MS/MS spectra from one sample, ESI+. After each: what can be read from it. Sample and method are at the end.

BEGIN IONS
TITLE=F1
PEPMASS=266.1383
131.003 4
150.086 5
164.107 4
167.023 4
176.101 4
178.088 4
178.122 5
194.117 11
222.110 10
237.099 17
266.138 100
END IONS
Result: Tentatively Caffeoylcholine, C[N+](C)(C)CCOC(=O)C=Cc1ccc(O)c(O)c1 (C14H20NO4, [M]+). A better scan would help confirm this. Retention 68 s.
Chance of each structure for C14H20NO4 [M]+: Caffeoylcholine, C[N+](C)(C)CCOC(=O)C=Cc1ccc(O)c(O)c1, p=0.60; something else, p=0.40
Peaks: 164.107 C10H14NO+; 178.122 C11H16NO+; 194.117 C11H16NO2+; 237.099 C12H15NO4+•; 266.138 C14H20NO4+ (precursor)

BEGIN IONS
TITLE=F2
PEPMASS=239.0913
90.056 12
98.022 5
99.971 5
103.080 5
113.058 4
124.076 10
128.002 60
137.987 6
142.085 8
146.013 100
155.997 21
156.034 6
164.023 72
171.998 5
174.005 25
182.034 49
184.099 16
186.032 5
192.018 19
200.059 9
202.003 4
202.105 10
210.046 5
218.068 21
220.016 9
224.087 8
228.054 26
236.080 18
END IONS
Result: Probably not a sample metabolite as such: calcium adduct ion, CaC6H19N2O5+. Retention 41 s.

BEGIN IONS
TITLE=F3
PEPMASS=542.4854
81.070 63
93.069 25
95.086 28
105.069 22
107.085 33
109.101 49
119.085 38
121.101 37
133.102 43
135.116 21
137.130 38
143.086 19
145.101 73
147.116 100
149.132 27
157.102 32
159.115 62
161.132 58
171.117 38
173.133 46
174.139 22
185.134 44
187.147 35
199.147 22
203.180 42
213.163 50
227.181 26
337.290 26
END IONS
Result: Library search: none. No formula scored well. By mass alone: 171.117 C13H15+, 161.132 C12H17+, 157.102 C12H13+, 149.132 C11H17+, 147.116 C11H15+, 145.101 C11H13+, 143.086 C11H11+, 135.116 C10H15+, 121.101 C9H13+, 109.101 C8H13+, 107.085 C8H11+, 81.070 C6H9+. Retention 670 s.

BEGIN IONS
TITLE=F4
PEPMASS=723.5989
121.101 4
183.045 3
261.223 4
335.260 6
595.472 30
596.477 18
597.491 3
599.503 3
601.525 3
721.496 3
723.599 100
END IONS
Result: Ion formula probably C44H80N2NaO4+. Another ion of the same compound would help confirm this. Retention 578 s.

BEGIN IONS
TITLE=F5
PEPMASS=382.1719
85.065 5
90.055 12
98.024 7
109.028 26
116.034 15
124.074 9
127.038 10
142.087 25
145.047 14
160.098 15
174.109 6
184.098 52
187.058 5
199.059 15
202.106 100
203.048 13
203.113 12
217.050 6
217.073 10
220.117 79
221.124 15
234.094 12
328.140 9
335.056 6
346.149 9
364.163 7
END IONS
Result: Likely formula C15H27NO10 ([M+H]+, ion C15H28NO10+). Retention 30 s.

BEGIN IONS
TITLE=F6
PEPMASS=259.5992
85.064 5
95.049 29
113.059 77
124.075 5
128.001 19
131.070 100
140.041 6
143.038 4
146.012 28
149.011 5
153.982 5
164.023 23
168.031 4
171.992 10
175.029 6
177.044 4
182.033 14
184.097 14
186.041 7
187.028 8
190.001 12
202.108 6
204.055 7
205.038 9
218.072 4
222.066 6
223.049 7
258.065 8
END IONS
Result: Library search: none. No formula scored well. Retention 44 s.

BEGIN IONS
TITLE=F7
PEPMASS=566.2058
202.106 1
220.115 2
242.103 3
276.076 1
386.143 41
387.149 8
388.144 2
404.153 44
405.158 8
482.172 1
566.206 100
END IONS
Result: Ion formula probably C21H37NNaO15+. Retention 36 s.
Peaks: 386.143 C15H25NNaO9+; 387.149 C14H27O12+; 388.144 C13H26NO12+; 404.153 C15H27NNaO10+; 566.206 C21H37NNaO15+ (precursor)

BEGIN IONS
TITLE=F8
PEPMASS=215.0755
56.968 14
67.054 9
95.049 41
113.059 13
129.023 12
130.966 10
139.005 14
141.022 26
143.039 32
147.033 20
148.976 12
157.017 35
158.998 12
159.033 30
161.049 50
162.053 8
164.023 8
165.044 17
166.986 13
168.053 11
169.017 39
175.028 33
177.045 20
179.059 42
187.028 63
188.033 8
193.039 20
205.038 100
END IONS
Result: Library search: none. No formula scored well. By mass alone: 95.049 C6H7O+, 67.054 C5H7+. Retention 45 s.

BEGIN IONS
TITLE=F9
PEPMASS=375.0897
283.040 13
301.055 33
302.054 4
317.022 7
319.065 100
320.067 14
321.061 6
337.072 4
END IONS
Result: Ion formula probably C13H20NaO11+. Another ion of the same compound would help confirm this. Retention 181 s.
Peaks: 301.055 C12H13O9+; 319.065 C12H15O10+

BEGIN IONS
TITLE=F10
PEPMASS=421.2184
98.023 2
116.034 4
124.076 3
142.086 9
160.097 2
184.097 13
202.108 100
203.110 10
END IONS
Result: Tentatively CC(C)(CO)C(O)C(=O)NCCC(=O)OCC(C)(C)C(O)C(=O)NCCC(=O)O or a related isomer (C18H32N2O9, [M+H]+). Class: Carboxylic acids and derivatives. Retention 211 s.
Chance of each structure for C18H32N2O9 [M+H]+: CC(C)(CO)C(O)C(=O)NCCC(=O)OCC(C)(C)C(O)C(=O)NCCC(=O)O, p=0.28; CC(C)(CO)C(O)C(=O)NCCC(=O)OC(=O)CCNC(=O)C(O)C(C)(C)CO, p=0.26; something else, p=0.46
Peaks: 142.086 C7H12NO2+; 184.097 C9H14NO3+; 202.108 C9H16NO4+

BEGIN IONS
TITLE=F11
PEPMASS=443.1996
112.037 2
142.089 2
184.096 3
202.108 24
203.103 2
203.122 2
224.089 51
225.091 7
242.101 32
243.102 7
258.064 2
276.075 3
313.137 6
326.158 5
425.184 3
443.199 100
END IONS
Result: Likely formula C18H32N2O9 ([M+Na]+, ion C18H32N2NaO9+). Class: Carboxylic acids and derivatives. Another ion of the same compound would help confirm this. Retention 211 s.
Peaks: 112.037 C3H7NNaO2+; 184.096 C9H14NO3+; 202.108 C9H16NO4+; 224.089 C9H15NNaO4+; 313.137 C12H22N2NaO6+; 326.158 C14H25NNaO6+; 443.199 C18H32N2NaO9+ (precursor)

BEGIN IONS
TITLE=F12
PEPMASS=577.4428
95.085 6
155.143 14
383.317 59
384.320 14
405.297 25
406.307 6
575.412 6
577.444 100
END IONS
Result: Ion formula probably C33H62NaO6+. Retention 704 s.

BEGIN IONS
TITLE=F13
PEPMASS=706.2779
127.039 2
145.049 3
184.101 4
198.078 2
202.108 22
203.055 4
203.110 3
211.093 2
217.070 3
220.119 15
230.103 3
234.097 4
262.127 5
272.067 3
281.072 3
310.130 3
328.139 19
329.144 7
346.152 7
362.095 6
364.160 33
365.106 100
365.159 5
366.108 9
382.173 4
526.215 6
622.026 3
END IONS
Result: Ion formula probably C27H48NO20+. Retention 35 s.
Peaks: 234.097 C9H16NO6+; 262.127 C11H20NO6+; 328.139 C15H22NO7+; 364.160 C15H26NO9+; 365.106 C14H21O11+; 365.159 C19H25O7+

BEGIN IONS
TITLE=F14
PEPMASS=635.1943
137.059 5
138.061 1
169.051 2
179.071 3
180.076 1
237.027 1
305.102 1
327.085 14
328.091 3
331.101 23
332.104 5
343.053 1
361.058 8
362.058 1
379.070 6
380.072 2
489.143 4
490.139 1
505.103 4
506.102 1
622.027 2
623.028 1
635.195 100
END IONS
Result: Tentatively Neohesperidin dihydrochalcone, COc1ccc(CCC(=O)c2c(O)cc(OC3OC(CO)C(O)C(O)C3OC3OC(C)C(O)C(O)C3O)cc2O)cc1O or a related isomer (C28H36O15, [M+Na]+). Class: Flavonoids. Retention 266 s.
Chance of each structure for C28H36O15 [M+Na]+: Neohesperidin dihydrochalcone, COc1ccc(CCC(=O)c2c(O)cc(OC3OC(CO)C(O)C(O)C3OC3OC(C)C(O)C(O)C3O)cc2O)cc1O, p=0.59; COc1cc(CCC(=O)c2c(O)cc(OC3OC(CO)C(O)C(O)C3OC3OC(C)C(O)C(O)C3O)cc2O)ccc1O, p=0.23; COc1ccc(CCC(=O)c2c(O)cc(OC3C(OC4C(O)OC(CO)C(O)C4O)OC(C)C(O)C3O)cc2O)cc1O, p=0.03; something else, p=0.15
Peaks: 137.059 C8H9O2+; 179.071 C10H11O3+; 305.102 C16H17O6+; 327.085 C18H15O6+; 331.101 C12H20NaO9+; 361.058 C8H18NaO14+; 379.070 C10H19O15+; 635.195 C28H36NaO15+ (precursor)

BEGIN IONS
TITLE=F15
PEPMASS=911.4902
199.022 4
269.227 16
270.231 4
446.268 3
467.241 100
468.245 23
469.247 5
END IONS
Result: Ion formula probably C52H72NaO12+. Retention 466 s.
Peaks: 269.227 C20H29+

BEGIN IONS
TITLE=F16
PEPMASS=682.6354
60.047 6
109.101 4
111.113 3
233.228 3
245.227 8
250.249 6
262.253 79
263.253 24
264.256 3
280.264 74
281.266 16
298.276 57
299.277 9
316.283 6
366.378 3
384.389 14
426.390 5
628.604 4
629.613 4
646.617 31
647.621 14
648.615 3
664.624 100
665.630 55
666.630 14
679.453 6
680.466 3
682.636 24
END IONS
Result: Likely formula C42H83NO5 ([M+H]+, ion C42H84NO5+). A better scan would help confirm this. Retention 615 s.
Peaks: 262.253 C18H32N+; 316.283 C18H38NO3+; 628.604 C42H78NO2+; 664.624 C42H82NO4+; 682.636 C42H84NO5+ (precursor)

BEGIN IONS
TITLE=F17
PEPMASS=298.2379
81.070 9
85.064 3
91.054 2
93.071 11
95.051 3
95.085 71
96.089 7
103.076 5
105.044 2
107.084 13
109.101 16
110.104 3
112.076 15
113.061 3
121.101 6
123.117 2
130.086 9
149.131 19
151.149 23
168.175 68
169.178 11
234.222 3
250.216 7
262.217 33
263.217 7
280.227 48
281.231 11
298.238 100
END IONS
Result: Likely formula C17H31NO3 ([M+H]+, ion C17H32NO3+). Retention 366 s.
Peaks: 81.070 C6H9+; 93.071 C7H9+; 95.085 C7H11+; 103.076 C5H11O2+; 107.084 C8H11+; 109.101 C8H13+; 112.076 C6H10NO+; 121.101 C9H13+; 130.086 C6H12NO2+; 151.149 C11H19+; 168.175 C11H22N+; 250.216 C16H28NO+; 262.217 C17H28NO+; 280.227 C17H30NO2+; 298.238 C17H32NO3+ (precursor)

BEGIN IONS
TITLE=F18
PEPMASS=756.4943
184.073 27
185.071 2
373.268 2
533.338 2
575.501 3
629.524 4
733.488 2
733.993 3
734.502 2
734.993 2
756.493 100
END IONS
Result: Tentatively the lipid PE 34:1 (C39H76NO8P, [M+K]+). Another ion of the same compound would help confirm this. Retention 618 s.
Peaks: 533.338 C26H55KO6P+; 575.501 C37H67O4+; 629.524 C37H74O5P+; 756.493 C39H76KNO8P+ (precursor)

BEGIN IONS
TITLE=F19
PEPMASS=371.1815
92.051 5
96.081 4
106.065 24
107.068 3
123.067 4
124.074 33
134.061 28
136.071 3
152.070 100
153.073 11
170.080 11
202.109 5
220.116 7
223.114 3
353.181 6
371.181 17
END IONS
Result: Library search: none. No formula scored well. By mass alone: 152.070 C8H10NO2+, 106.065 C7H8N+. Retention 79 s.

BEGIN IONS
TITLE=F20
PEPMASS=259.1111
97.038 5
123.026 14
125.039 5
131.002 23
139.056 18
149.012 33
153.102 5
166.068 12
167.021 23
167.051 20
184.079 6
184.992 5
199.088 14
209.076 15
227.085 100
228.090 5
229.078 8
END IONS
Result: Tentatively COC(=O)CCCCC1SCC2NC(=O)NC21 (C11H18N2O3S, [M+H]+). Retention 237 s.

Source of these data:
Source given for the study: food metagenome
MS platform: maXis
Study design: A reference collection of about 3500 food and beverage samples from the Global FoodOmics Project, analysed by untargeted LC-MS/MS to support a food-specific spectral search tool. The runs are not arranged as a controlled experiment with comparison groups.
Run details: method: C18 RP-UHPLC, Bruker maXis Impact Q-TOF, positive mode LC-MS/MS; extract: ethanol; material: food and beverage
Study: Global Foodomics dataset 3500
Repository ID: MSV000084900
